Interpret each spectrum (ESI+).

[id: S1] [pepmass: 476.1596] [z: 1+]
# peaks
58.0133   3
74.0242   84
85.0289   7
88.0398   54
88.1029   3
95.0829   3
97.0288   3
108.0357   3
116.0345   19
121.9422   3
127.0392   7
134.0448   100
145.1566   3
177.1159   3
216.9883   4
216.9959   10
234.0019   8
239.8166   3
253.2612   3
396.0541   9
By mass alone: 127.0392 C6H7O3+, 116.0345 C4H6NO3+, 88.0398 C3H6NO2+, 85.0289 C4H5O2+, 74.0242 C2H4NO2+. Eluted at 193 s.

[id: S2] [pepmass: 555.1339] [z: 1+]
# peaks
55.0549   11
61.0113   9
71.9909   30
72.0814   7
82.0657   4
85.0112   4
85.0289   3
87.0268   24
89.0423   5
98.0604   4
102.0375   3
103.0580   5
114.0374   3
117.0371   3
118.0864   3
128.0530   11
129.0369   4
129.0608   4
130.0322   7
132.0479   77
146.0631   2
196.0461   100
By mass alone: 72.0814 C4H10N+, 55.0549 C4H7+. Eluted at 198 s.

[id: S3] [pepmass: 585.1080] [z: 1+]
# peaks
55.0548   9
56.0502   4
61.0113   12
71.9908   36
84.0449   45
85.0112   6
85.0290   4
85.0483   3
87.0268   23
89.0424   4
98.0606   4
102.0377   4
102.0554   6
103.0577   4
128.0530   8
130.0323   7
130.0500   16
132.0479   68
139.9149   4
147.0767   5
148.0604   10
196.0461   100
By mass alone: 130.0500 C5H8NO3+, 102.0554 C4H8NO2+, 84.0449 C4H6NO+, 55.0548 C4H7+. Eluted at 198 s.

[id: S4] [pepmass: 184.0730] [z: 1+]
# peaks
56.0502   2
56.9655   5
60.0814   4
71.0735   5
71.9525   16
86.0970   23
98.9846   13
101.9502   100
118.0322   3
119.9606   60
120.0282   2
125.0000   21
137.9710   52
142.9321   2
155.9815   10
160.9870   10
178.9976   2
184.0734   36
The ion is C5H15NO4P+. Much of the strong signal is not assigned to this ion. Eluted at 202 s.

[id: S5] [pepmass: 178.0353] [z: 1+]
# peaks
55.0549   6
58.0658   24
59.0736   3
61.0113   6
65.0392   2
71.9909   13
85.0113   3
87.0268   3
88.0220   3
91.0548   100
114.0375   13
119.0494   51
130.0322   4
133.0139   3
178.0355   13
C6H11NOS2, seen as [M+H]+; assigned to sulforaphane, C[S+]([O-])CCCCN=C=S. Much of the strong signal is not assigned to this ion. Eluted at 205 s.

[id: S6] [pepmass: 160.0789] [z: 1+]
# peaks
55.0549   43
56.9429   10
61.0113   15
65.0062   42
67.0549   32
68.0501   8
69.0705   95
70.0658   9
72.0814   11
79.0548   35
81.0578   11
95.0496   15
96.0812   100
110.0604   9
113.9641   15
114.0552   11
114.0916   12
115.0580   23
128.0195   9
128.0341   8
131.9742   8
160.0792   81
Tentatively 6-methylsulfinylhexanenitrile, C[S+]([O-])CCCCCC#N (C7H13NOS, [M+H]+). Estimated probability 0.54. Eluted at 215 s.
Ranked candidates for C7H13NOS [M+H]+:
- 6-methylsulfinylhexanenitrile, C[S+]([O-])CCCCCC#N 54%
- 6-(methylthio)hexanenitrile oxide, CSCCCCCC#[N+][O-] 9%
- other 37%
Peak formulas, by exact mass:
- 55.0549 C4H7+ (C3H7NOS lost)
- 61.0113 C2H5S+ (C5H9NO lost)
- 65.0062 CH5OS+ (C6H9N lost)
- 67.0549 C5H7+ (C2H7NOS lost)
- 68.0501 C4H6N+ (C3H8OS lost)
- 69.0705 C5H9+ (C2H5NOS lost)
- 70.0658 C4H8N+ (C3H6OS lost)
- 72.0814 C4H10N+ (C3H4OS lost)
- 79.0548 C6H7+ (CH7NOS lost)
- 95.0496 C6H7O+ (CH7NS lost)
- 96.0812 C6H10N+ (CH4OS lost)
- 110.0604 C6H8NO+ (CH6S lost)
- 114.0916 C6H12NO+ (CH2S lost)
- 115.0580 C6H11S+ (CH3NO lost)
- 160.0792 C7H14NOS+ (precursor)

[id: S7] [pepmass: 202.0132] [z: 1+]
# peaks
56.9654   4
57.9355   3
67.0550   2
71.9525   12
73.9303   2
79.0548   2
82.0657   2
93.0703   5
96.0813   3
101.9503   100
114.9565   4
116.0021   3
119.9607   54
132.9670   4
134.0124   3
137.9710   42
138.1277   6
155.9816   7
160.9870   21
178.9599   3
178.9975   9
Likely inorganic or metal-containing ion. Estimated probability 0.80. Eluted at 220 s.

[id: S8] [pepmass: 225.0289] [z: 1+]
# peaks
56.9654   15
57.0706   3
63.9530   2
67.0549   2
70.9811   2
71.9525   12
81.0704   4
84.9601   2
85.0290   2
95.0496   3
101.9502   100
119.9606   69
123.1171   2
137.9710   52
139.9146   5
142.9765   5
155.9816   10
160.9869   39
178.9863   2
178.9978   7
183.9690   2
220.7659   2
Likely inorganic or metal-containing ion. Estimated probability 0.80. Eluted at 227 s.

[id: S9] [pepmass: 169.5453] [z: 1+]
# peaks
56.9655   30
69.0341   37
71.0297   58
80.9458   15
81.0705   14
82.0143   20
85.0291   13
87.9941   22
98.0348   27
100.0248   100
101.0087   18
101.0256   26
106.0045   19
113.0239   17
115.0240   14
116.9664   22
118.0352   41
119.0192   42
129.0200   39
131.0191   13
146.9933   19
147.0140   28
Unassigned. Eluted at 227 s.

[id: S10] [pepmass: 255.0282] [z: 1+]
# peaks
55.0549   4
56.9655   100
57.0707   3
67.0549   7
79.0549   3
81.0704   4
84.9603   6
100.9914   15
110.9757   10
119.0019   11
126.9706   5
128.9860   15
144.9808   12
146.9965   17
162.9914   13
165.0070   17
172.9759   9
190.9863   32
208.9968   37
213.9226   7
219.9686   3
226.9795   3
Probably not a sample metabolite as such: calcium adduct ion, CaC8H11N2O5+. Estimated probability 0.84. Eluted at 228 s.

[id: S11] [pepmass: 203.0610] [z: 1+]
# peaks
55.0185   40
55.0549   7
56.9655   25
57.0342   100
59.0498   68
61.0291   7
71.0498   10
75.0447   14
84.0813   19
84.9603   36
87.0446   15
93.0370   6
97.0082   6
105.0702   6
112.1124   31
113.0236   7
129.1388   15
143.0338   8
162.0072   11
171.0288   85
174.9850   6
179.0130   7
By mass alone: 84.0813 C5H10N+. Eluted at 243 s.

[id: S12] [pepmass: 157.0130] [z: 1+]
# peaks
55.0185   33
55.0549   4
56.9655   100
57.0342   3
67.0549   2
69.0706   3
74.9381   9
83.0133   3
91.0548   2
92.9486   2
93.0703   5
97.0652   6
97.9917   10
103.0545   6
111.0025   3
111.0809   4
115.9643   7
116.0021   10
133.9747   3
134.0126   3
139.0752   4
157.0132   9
Tentative composition C6H5O5+. Much of the strong signal is not assigned to this ion. Eluted at 244 s.

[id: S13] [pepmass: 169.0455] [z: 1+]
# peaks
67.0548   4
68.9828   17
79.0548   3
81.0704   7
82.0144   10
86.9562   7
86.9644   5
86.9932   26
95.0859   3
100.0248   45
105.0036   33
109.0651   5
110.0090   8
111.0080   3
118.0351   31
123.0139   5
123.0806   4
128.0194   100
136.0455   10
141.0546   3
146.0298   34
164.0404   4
Probably not a sample metabolite as such: magnesium adduct ion, MgC5H9N2O3+. Estimated probability 0.85. Eluted at 258 s.

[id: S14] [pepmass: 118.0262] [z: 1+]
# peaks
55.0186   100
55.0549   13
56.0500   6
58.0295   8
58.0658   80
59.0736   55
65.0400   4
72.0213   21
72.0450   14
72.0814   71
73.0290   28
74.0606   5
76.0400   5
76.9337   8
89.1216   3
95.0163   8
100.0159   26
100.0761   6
Mass differences fit H2O to 100.0159, CH2O2 to 72.0213. By mass alone: 73.0290 C3H5O2+, 55.0186 C3H3O+. Eluted at 267 s.

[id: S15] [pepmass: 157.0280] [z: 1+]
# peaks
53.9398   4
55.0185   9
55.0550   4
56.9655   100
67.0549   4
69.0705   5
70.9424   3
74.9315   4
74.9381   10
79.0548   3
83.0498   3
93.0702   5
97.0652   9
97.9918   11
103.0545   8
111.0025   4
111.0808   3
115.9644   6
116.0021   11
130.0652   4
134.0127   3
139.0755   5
By mass alone: 55.0185 C3H3O+. Eluted at 269 s.

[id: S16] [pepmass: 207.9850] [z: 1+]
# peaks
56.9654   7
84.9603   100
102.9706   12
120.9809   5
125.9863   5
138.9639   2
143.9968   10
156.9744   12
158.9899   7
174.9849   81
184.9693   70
Likely inorganic or metal-containing ion. Estimated probability 0.80. Eluted at 289 s.

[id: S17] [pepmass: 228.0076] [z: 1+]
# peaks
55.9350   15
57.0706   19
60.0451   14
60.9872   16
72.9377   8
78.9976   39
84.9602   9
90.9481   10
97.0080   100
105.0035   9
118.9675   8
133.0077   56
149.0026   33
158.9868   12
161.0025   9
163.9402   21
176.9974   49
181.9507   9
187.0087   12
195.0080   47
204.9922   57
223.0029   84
No confident match or formula. Eluted at 300 s.

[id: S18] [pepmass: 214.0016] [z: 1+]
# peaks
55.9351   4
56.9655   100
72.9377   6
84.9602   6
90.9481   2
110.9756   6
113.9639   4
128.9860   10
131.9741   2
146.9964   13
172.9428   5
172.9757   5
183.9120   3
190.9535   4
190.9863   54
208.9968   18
Likely inorganic or metal-containing ion. Estimated probability 0.80. Eluted at 302 s.

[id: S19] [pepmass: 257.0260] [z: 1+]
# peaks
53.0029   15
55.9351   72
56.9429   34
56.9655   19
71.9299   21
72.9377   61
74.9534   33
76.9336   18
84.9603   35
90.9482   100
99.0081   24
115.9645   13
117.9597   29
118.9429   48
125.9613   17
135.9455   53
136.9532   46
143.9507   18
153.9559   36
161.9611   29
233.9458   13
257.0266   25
Likely inorganic or metal-containing ion. Estimated probability 0.65. Eluted at 305 s.

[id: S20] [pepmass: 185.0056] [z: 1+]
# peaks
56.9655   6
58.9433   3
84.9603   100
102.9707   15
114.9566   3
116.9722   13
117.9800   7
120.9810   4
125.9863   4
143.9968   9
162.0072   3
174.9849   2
Likely inorganic or metal-containing ion. Estimated probability 0.65. Eluted at 306 s.

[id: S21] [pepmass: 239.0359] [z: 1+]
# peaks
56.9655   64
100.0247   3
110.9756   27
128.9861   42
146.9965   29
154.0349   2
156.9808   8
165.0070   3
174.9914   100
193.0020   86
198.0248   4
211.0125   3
Probably not a sample metabolite as such: calcium adduct ion, CaC8H11N2O4+. Estimated probability 0.84. Eluted at 311 s.

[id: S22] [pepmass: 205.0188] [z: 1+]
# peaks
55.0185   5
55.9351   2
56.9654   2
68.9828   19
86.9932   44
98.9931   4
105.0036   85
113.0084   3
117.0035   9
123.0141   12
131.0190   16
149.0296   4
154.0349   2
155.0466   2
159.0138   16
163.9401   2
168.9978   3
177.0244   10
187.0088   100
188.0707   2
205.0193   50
Mass differences fit H2O to 187.0088, CO to 177.0244, CH2O2 to 159.0138, C2H2O3 to 131.0190. By mass alone: 55.0185 C3H3O+. Eluted at 311 s.

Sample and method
Source: Arabidopsis thaliana
Mass spectrometer: Q Exactive
Time: 1 h after wounding
Treatment: wounding
Method: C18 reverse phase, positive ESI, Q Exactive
Material: leaves
Genotype: sulfotransferase 2a mutant
Setting: ambient light
Extract: methanol-water (1:1)
Dataset: Athaliana WT mutant 0-6h positive mode
Repository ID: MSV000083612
